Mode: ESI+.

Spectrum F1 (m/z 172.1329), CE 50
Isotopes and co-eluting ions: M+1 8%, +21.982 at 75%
strong (>30%): 42.499 67.054 [C5H7+ (loss of C4H11NO2)] 109.101 [C8H13+ (loss of CH5NO2)]
medium (5-30%): 64.151 74.896 143.804
-> Ion formula C9H18NO2+; adduct and structure open. tR 0.8 min.

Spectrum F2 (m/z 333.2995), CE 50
strong (>30%): 57.070 [C4H9+] 58.065 91.054 [C7H7+] 92.057
medium (5-30%): 59.069 71.086 [C5H11+] 85.101 [C6H13+] 89.060 240.269 241.272
weak (<5%): 69.070 133.086 156.026
-> Tentatively 2-[2-(2-tridecoxyethoxy)ethoxy]ethanol, CCCCCCCCCCCCCOCCOCCOCCO or a related isomer (C19H40O4, [M+H]+). The spectrum may be mixed. tR 0.8 min.
Chance of each structure for C19H40O4 [M+H]+: 2-[2-(2-tridecoxyethoxy)ethoxy]ethanol, CCCCCCCCCCCCCOCCOCCOCCO (0.52) | 2-[2-[2-(11-methyldodecoxy)ethoxy]ethoxy]ethanol, CC(C)CCCCCCCCCCOCCOCCOCCO (0.03) | not listed (0.45)

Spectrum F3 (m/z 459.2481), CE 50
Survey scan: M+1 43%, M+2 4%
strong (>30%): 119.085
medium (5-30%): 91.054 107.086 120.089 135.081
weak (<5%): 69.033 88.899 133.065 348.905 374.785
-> Ranked ion formulas (unconfirmed): C25H35N2O6+ 0.80. The first would be C25H34N2O6 as [M+H]+. Under C25H35N2O6+: fragments: 135.081 C9H11O+, 119.085 C9H11+, 107.086 C8H11+, 91.054 C7H7+. tR 0.8 min.

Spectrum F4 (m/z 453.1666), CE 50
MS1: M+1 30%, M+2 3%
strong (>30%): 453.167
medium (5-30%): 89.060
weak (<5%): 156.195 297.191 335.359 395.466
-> Best ion formula, uncertain: C24H30KO6+. This ion alone may not settle the call. tR 0.8 min.

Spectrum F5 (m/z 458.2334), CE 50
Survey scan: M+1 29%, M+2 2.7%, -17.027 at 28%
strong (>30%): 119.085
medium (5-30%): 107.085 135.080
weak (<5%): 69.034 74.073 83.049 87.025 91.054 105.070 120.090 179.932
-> Fragments with one fitting formula: 135.080 C9H11O+, 119.085 C9H11+, 107.085 C8H11+. Ranked ion formulas (unconfirmed): C17H36N3O11+ 0.15. tR 0.8 min.

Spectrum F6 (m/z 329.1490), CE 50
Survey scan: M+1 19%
strong (>30%): 98.984 129.018 [C5H5O4+] 211.087 [C13H11N2O+ (loss of C5H10O3)] 225.101 227.118 [C14H15N2O+ (loss of C4H6O3)] 237.103 239.082 [C14H11N2O2+ (loss of C4H10O2)] 240.089 [C14H12N2O2+•] 253.097 [C15H13N2O2+ (loss of C3H8O2)] 254.105 [C15H14N2O2+•] 255.112 [C15H15N2O2+ (loss of C3H6O2)] 265.097 [C16H13N2O2+ (loss of C2H8O2)] 269.129 [C16H17N2O2+ (loss of C2H4O2)] 282.098 297.124 301.155 [C17H21N2O3+ (loss of CO)] 329.151 [C18H21N2O4+ precursor]
medium (5-30%): 57.941 209.106 [C14H13N2+ (loss of C4H8O4)] 275.252
-> Ion C18H21N2O4+, likely [M+H]+ of C18H20N2O4; structure open. tR 0.8 min.
Chance of each structure for C18H20N2O4 [M+H]+: C=CC1=C(C)C(=O)NC1=Cc1[nH]c(C=O)c(CCC(=O)OC)c1C (0.13) | CCC1=C2CCc3c([nH]c(C=O)c3CCC(=O)OC)C=C2NC1=O (0.06) | C=CC1=C(C)C(=Cc2[nH]c(C=O)c(CCC(=O)OC)c2C)NC1=O (0.05) | not listed (0.76)

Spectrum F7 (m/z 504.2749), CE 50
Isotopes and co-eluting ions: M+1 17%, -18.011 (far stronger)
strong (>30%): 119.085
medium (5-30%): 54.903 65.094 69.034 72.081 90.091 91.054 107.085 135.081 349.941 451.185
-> Fragments with one fitting formula: 135.081 C9H11O+, 119.085 C9H11+, 107.085 C8H11+, 91.054 C7H7+, 90.091 C4H12NO+, 72.081 C4H10N+, 69.034 C4H5O+. tR 0.8 min.

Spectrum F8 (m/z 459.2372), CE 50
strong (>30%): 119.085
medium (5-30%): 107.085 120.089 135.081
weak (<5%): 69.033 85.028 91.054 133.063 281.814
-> Fragments with one fitting formula: 119.085 C9H11+, 107.085 C8H11+. The spectrum may be mixed. tR 0.8 min.

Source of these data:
Species: Homo sapiens (uninfected)
Mass spectrometer: Thermo Orbitrap Exploris 240
Material: red blood cells
Health: uninfected
Treatment: vehicle (DMSO)
Time: 8 h
Run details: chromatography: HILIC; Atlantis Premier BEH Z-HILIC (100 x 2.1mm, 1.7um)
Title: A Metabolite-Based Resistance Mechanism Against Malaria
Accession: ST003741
